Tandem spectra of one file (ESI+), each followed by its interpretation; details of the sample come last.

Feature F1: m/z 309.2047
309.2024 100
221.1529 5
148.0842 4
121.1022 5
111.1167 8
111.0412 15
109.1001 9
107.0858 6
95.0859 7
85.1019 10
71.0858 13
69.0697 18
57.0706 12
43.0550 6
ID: Best ion formula, uncertain: C16H30NaO4+.
Peaks: 43.0550 C3H7+; 57.0706 C4H9+; 69.0697 C5H9+; 71.0858 C5H11+; 85.1019 C6H13+; 95.0859 C7H11+; 107.0858 C8H11+; 109.1001 C8H13+; 111.0412 C4H8NaO2+; 111.1167 C8H15+; 221.1529 C14H21O2+; 309.2024 C16H30NaO4+ (precursor)

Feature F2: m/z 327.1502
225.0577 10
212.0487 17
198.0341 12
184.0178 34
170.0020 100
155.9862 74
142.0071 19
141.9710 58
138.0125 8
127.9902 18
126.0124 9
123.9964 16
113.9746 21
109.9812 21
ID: Reads as iron adduct ion (FeC15H29NO3+).

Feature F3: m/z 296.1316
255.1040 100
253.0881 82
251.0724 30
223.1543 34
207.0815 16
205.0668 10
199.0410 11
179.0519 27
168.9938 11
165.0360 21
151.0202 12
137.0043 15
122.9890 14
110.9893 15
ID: Reads as iron adduct ion (FeC14H26NO2+).

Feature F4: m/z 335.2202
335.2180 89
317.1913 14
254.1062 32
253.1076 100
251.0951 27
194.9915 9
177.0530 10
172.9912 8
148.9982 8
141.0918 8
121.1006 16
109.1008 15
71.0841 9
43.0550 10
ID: Low-mass fragments fit 121.1006 C9H13+, 109.1008 C8H13+.

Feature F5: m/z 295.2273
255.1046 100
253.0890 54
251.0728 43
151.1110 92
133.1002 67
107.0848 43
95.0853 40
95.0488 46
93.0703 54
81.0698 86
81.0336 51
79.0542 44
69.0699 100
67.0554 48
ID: The ion is C18H31O3+.
Peaks: 69.0699 C5H9+; 79.0542 C6H7+; 81.0336 C5H5O+; 81.0698 C6H9+; 93.0703 C7H9+; 95.0488 C6H7O+; 95.0853 C7H11+; 107.0848 C8H11+; 133.1002 C10H13+; 151.1110 C10H15O+

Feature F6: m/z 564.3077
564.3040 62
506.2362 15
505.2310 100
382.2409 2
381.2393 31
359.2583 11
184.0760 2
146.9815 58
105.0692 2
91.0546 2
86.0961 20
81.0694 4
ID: Likely the lipid LPC 20:5 (C28H48NO7P, [M+Na]+).
Peaks: 81.0694 C6H9+; 86.0961 C5H12N+; 146.9815 C2H5NaO4P+; 359.2583 C23H35O3+; 505.2310 C25H39NaO7P+; 564.3040 C28H48NNaO7P+ (precursor)

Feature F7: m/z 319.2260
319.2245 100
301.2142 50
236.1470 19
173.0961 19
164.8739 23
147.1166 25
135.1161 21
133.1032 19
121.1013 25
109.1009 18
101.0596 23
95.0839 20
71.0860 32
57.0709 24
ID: Mass differences fit H2O to 301.2142. Low-mass fragments fit 147.1166 C11H15+, 135.1161 C10H15+, 121.1013 C9H13+, 109.1009 C8H13+, 101.0596 C5H9O2+, 71.0860 C5H11+.

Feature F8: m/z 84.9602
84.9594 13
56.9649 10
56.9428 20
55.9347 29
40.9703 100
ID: Reads as inorganic or metal-containing ion.

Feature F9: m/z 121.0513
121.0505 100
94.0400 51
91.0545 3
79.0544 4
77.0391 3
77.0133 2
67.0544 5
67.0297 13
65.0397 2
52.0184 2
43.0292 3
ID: [M+H]+ of C5H4N4, probably Purine, c1ncc2nc[nH]c2n1.
Chance of each structure for C5H4N4 [M+H]+: 84% Purine, c1ncc2nc[nH]c2n1; 16% not listed
Peaks: 67.0297 C3H3N2+; 94.0400 C4H4N3+; 121.0505 C5H5N4+ (precursor)

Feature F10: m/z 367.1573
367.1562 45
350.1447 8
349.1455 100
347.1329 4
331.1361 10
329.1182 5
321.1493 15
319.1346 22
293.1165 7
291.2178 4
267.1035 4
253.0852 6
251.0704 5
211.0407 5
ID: Tentative formulas, best first: C20H20FN4O2+ 0.67. Top candidate: [M+H]+ of C20H19FN4O2. If C20H20FN4O2+: fragments: 349.1455 C20H18FN4O+, 331.1361 C20H16FN4+, 319.1346 C19H16FN4+, 267.1035 C15H12FN4+. Mass differences fit H2O to 349.1455, CH2O2 to 321.1493.

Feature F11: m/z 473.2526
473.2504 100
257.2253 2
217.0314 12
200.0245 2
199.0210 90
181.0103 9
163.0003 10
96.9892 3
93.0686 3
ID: Tentatively CC12C=CCC1C1CCC3CC(OC4OC(C(=O)O)C(O)C(O)C4O)CCC3(C)C1CC2 or a related isomer (C25H38O7, [M+Na]+).
Chance of each structure for C25H38O7 [M+Na]+: 51% CC12C=CCC1C1CCC3CC(OC4OC(C(=O)O)C(O)C(O)C4O)CCC3(C)C1CC2; 49% not listed
Peaks: 163.0003 C6H4NaO4+; 181.0103 C6H6NaO5+; 199.0210 C6H8NaO6+; 217.0314 C6H10NaO7+; 473.2504 C25H38NaO7+ (precursor)

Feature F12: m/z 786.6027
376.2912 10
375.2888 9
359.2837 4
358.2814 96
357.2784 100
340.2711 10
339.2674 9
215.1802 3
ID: Best ion formula, uncertain: C44H85NO8P+.

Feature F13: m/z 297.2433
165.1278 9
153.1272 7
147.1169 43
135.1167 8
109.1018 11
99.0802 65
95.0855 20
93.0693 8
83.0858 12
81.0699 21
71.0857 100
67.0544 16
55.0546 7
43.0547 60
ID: C18H33O3+; most likely C18H32O3 as [M+H]+. No structure assigned.
Peaks: 43.0547 C3H7+; 55.0546 C4H7+; 67.0544 C5H7+; 71.0857 C5H11+; 81.0699 C6H9+; 83.0858 C6H11+; 93.0693 C7H9+; 95.0855 C7H11+; 99.0802 C6H11O+; 109.1018 C8H13+; 135.1167 C10H15+; 147.1169 C11H15+; 153.1272 C10H17O+; 165.1278 C11H17O+

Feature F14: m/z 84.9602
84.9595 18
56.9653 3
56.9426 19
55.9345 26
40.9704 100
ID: Reads as inorganic or metal-containing ion.

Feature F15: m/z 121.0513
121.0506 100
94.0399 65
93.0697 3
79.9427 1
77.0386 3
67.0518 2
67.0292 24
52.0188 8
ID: [M+H]+ of C5H4N4, probably Purine, c1ncc2nc[nH]c2n1.
Chance of each structure for C5H4N4 [M+H]+: 85% Purine, c1ncc2nc[nH]c2n1; 15% not listed
Peaks: 52.0188 C3H2N+; 67.0292 C3H3N2+; 94.0399 C4H4N3+; 121.0506 C5H5N4+ (precursor)

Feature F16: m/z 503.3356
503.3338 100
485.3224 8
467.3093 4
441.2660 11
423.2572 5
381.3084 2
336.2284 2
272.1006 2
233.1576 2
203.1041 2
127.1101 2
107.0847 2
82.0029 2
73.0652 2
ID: Best ion formula, uncertain: C28H48NaO6+.

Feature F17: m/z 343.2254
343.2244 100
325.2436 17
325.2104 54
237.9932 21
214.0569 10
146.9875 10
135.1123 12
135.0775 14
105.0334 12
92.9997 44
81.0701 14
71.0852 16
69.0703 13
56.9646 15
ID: Low-mass fragments fit 135.1123 C5H15N2O2+, 81.0701 C6H9+, 71.0852 C5H11+, 69.0703 C5H9+.

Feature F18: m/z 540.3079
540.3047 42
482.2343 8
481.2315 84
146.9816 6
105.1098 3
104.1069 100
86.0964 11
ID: C26H48NNaO7P+; most likely C26H48NO7P as [M+Na]+. No structure assigned. Likely class: Glycerophospholipids.
Peaks: 86.0964 C5H12N+; 104.1069 C5H14NO+; 146.9816 C2H5NaO4P+; 481.2315 C23H39NaO7P+; 540.3047 C26H48NNaO7P+ (precursor)

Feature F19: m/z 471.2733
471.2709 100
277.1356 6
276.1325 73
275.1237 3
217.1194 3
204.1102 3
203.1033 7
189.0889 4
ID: Best ion formula, uncertain: C26H40NaO6+.
Peaks: 189.0889 C10H14NaO2+; 203.1033 C11H16NaO2+; 217.1194 C12H18NaO2+; 276.1325 C14H21NaO4+•; 471.2709 C26H40NaO6+ (precursor)

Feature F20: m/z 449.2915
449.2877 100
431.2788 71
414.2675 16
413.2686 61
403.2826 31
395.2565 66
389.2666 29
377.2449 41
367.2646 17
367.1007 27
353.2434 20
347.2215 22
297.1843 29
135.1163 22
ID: The ion is C26H41O6+. This scan alone may not settle the call.
Peaks: 135.1163 C10H15+; 347.2215 C21H31O4+; 395.2565 C26H35O3+; 403.2826 C25H39O4+; 413.2686 C26H37O4+; 431.2788 C26H39O5+; 449.2877 C26H41O6+ (precursor)

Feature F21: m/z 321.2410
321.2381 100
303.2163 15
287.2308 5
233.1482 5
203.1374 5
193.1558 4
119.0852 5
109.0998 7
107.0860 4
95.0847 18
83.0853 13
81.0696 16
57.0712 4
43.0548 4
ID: Best ion formula, uncertain: C18H34NaO3+.
Chance of each structure for C18H34O3 [M+Na]+: 28% FA 18:1+1O, CCCCCCCCC1OC1CCCCCCCC(=O)O; 4% methyl 2-tetradecyloxirane-2-carboxylate, CCCCCCCCCCCCCCC1(C(=O)OC)CO1; 3% 12-Oxooctadecanoic acid, CCCCCCC(=O)CCCCCCCCCCC(=O)O; 65% not listed
Peaks: 43.0548 C3H7+; 81.0696 C6H9+; 83.0853 C6H11+; 95.0847 C7H11+; 107.0860 C8H11+; 119.0852 C9H11+; 193.1558 C11H22NaO+; 321.2381 C18H34NaO3+ (precursor)

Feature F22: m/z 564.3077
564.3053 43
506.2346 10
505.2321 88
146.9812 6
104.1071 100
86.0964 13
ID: Tentatively the lipid LPC 20:5 (C28H48NO7P, [M+Na]+).
Peaks: 86.0964 C5H12N+; 104.1071 C5H14NO+; 146.9812 C2H5NaO4P+; 505.2321 C25H39NaO7P+; 564.3053 C28H48NNaO7P+ (precursor)

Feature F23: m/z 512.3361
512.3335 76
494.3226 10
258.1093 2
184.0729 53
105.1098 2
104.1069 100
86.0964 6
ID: Tentatively the lipid LPC 16:0;O (C24H50NO8P, [M+H]+).
Peaks: 86.0964 C5H12N+; 104.1069 C5H14NO+; 184.0729 C5H15NO4P+; 494.3226 C24H49NO7P+; 512.3335 C24H51NO8P+ (precursor)

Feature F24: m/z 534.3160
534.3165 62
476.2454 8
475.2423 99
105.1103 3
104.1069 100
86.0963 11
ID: Tentatively the lipid LPC 16:0;O (C24H50NO8P, [M+Na]+).
Peaks: 86.0963 C5H12N+; 104.1069 C5H14NO+; 475.2423 C21H41NaO8P+; 534.3165 C24H50NNaO8P+ (precursor)

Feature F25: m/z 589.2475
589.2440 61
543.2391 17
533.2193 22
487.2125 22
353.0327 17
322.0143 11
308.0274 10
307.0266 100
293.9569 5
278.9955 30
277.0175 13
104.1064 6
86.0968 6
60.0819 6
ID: Mass differences fit CH2O2 to 543.2391. Low-mass fragments fit 104.1064 C5H14NO+, 86.0968 C5H12N+.

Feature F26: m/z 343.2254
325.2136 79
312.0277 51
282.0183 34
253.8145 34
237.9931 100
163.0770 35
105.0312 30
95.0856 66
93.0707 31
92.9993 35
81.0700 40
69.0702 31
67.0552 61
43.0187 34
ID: Mass differences fit H2O to 325.2136. Low-mass fragments fit 95.0856 C7H11+, 81.0700 C6H9+, 69.0702 C5H9+.

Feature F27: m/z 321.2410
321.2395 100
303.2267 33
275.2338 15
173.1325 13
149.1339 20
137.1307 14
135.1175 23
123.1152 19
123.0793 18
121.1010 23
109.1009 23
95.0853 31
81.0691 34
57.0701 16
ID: Best ion formula, uncertain: C18H34NaO3+.
Chance of each structure for C18H34O3 [M+Na]+: 28% FA 18:1+1O, CCCCCCCCC1OC1CCCCCCCC(=O)O; 72% not listed
Peaks: 57.0701 C4H9+; 81.0691 C6H9+; 95.0853 C7H11+; 109.1009 C8H13+; 121.1010 C9H13+; 123.0793 C8H11O+; 135.1175 C10H15+; 173.1325 C13H17+; 275.2338 C17H32NaO+; 321.2395 C18H34NaO3+ (precursor)

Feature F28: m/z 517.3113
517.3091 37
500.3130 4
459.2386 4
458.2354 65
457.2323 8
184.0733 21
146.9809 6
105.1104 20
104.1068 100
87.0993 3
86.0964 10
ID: Tentative formulas, best first: C23H46N2NaO9+ 0.10. Mass differences fit C3H9N to 458.2354. Low-mass fragments fit 104.1068 C5H14NO+, 86.0964 C5H12N+. Commonly read as 104.1068 (choline), though other structures fit.

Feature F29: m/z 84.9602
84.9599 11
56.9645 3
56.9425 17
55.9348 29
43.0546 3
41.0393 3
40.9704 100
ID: Reads as inorganic or metal-containing ion.

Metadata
Source: Homo sapiens
Mass spectrometer: 6545 Q-TOF LC/MS
Dose: 30 uL injection
Data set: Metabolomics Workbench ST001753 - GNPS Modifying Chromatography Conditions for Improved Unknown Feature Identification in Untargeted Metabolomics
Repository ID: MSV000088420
